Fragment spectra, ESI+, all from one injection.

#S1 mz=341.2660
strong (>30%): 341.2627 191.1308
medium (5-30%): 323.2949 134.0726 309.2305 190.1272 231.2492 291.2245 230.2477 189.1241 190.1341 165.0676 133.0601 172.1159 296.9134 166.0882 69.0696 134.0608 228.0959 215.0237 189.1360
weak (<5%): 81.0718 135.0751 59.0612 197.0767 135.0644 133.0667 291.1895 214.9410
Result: Small ions: 69.0696 C5H9+, 59.0612 C2H7N2+. Elutes at 1.6 min.

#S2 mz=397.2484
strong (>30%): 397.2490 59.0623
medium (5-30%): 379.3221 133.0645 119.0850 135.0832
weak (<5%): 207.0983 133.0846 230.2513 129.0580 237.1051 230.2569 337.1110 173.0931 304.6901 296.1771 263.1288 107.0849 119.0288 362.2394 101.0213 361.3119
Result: Small ions: 119.0850 C9H11+, 107.0849 C8H11+. Elutes at 1.6 min.

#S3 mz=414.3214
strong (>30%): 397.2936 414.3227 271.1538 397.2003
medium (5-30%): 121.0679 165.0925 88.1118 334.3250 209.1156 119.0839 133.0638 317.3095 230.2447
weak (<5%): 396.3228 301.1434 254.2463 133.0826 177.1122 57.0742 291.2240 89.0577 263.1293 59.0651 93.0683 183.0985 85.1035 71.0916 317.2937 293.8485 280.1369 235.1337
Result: Likely formula C23H40O5 ([M+NH4]+, ion C23H44NO5+). A better scan would help confirm this. Confidence 0.92. Elutes at 1.6 min.
Assigned peaks: m/z 414.3227 C23H44NO5+ (precursor); m/z 397.2936 C23H41O5+; m/z 271.1538 C14H23O5+; m/z 254.2463 C16H32NO+; m/z 209.1156 C12H17O3+; m/z 133.0638 C9H9O+
Ranked candidates for C23H40O5 [M+NH4]+: CCCCCCC(C)(C)c1ccc(OCCOCCOCCOCCO)cc1 (0.30); something else (0.70)

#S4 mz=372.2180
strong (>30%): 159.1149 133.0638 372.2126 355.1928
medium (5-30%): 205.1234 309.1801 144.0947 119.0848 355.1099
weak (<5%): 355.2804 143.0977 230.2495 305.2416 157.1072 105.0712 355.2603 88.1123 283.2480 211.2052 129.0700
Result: Best ion formula, uncertain: C22H30NO4+. A better scan would help confirm this. Elutes at 1.6 min.

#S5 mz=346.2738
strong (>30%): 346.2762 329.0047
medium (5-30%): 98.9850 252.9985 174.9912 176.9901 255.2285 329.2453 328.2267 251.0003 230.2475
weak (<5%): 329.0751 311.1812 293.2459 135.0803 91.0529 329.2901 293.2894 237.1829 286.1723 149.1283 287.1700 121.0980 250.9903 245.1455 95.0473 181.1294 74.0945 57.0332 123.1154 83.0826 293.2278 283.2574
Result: Best ion formula, uncertain: C22H36NO2+. A better scan would help confirm this. Elutes at 1.7 min.

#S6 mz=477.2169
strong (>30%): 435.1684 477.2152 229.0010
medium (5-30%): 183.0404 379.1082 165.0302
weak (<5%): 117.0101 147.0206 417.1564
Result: Best ion formula, uncertain: C22H39O7P2+. Likely class: Benzene and substituted derivatives. Confidence 0.74. Elutes at 1.7 min.
Assigned peaks: m/z 477.2152 C22H39O7P2+ (precursor); m/z 435.1684 C19H33O7P2+; m/z 379.1082 C15H25O7P2+; m/z 229.0010 C5H11O6P2+; m/z 165.0302 C5H10O4P+; m/z 147.0206 C5H8O3P+

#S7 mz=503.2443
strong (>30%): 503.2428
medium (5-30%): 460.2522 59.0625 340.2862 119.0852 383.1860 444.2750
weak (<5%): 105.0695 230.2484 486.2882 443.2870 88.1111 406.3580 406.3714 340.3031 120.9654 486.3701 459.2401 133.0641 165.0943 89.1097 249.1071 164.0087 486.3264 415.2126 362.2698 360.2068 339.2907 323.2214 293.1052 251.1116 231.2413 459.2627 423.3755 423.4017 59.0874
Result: Small ions: 119.0852 C9H11+, 105.0695 C8H9+, 88.1111 C5H14N+. Elutes at 1.7 min.

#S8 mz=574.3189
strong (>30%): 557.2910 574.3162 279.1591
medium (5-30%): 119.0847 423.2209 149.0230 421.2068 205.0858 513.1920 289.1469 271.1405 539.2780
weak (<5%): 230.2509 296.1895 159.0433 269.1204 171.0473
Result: Losses from the precursor: NH3 to 557.2910. Small ions: 119.0847 C9H11+. Elutes at 1.7 min.

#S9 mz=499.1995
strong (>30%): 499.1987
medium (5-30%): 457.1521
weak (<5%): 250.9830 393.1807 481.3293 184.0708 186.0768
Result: Best ion formula, uncertain: C22H38NaO7P2+. Another ion of the same compound would help confirm this. Confidence 0.71. Elutes at 1.7 min.
Assigned peaks: m/z 499.1987 C22H38NaO7P2+ (precursor); m/z 457.1521 C19H32NaO7P2+; m/z 250.9830 C5H10NaO6P2+

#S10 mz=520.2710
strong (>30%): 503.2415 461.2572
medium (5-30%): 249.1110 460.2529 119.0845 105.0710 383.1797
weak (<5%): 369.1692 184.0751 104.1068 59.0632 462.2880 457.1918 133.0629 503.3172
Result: Best ion formula, uncertain: C31H38NO6+. Confidence 0.58. Elutes at 1.7 min.
Assigned peaks: m/z 503.2415 C31H35O6+; m/z 461.2572 C29H35NO4+•; m/z 369.1692 C22H25O5+; m/z 249.1110 C14H17O4+; m/z 184.0751 C12H10NO+; m/z 119.0845 C9H11+

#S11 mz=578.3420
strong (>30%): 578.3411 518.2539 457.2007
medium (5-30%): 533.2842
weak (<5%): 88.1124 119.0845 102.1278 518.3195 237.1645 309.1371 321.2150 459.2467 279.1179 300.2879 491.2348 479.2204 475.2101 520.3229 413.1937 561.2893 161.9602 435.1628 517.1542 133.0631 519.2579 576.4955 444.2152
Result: Losses from the precursor: C2H7N to 533.2842. Small ions: 102.1278 C6H16N+, 88.1124 C5H14N+. Elutes at 1.7 min.

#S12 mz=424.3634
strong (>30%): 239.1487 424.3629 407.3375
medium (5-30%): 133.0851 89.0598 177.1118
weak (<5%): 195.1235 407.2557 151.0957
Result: [M+NH4]+ of C22H46O6; probably Laureth-5, CCCCCCCCCCCCOCCOCCOCCOCCOCCO or a near isomer. Likely class: Organooxygen compounds. Confidence 0.78. Elutes at 1.7 min.
Assigned peaks: m/z 424.3629 C22H50NO6+ (precursor); m/z 407.3375 C22H47O6+; m/z 239.1487 C10H23O6+
Ranked candidates for C22H46O6 [M+NH4]+: Laureth-5, CCCCCCCCCCCCOCCOCCOCCOCCOCCO (0.78); CCCCCCCCCCC(C)OCCOCCOCCOCCOCCO (0.04); something else (0.18)

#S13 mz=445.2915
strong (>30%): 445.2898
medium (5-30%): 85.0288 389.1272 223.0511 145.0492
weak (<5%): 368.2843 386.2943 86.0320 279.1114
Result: Best ion formula, uncertain: C22H46KO6+. Another ion of the same compound would help confirm this. Elutes at 1.7 min.

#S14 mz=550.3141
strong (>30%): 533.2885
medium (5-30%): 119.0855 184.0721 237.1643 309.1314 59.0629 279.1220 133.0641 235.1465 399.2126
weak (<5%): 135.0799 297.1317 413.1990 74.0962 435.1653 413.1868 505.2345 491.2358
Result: Losses from the precursor: NH3 to 533.2885. Small ions: 119.0855 C9H11+. Candidate ion formulas, none certain: C28H44N3O8+ 0.08. Elutes at 1.8 min.

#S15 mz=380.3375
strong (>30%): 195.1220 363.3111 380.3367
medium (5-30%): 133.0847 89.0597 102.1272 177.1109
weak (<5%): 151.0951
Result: [M+NH4]+ of C20H42O5; probably 3,6,9,12-Tetraoxatetracosan-1-ol, CCCCCCCCCCCCOCCOCCOCCOCCO or a near isomer. Likely class: Organooxygen compounds. Confidence 0.79. Elutes at 1.8 min.
Assigned peaks: m/z 380.3367 C20H46NO5+ (precursor); m/z 363.3111 C20H43O5+; m/z 195.1220 C8H19O5+
Ranked candidates for C20H42O5 [M+NH4]+: 3,6,9,12-Tetraoxatetracosan-1-ol, CCCCCCCCCCCCOCCOCCOCCOCCO (0.79); 2-[2-[2-[2-(3-methylundecoxy)ethoxy]ethoxy]ethoxy]ethanol, CCCCCCCCC(C)CCOCCOCCOCCOCCO (0.04); something else (0.17)

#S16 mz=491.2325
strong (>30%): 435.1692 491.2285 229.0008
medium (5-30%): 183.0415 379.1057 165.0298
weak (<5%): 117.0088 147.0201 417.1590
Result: Best ion formula, uncertain: C23H41O7P2+. Likely class: Benzene and substituted derivatives. Confidence 0.59. Elutes at 1.8 min.
Assigned peaks: m/z 491.2285 C23H41O7P2+ (precursor); m/z 435.1692 C19H33O7P2+; m/z 379.1057 C15H25O7P2+; m/z 229.0008 C5H11O6P2+

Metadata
Species: Mus musculus
This injection: strain: C57BL/6; material: sciatic nerve; treatment: high-fat diet plus streptozotocin; time: 16 weeks of age
Data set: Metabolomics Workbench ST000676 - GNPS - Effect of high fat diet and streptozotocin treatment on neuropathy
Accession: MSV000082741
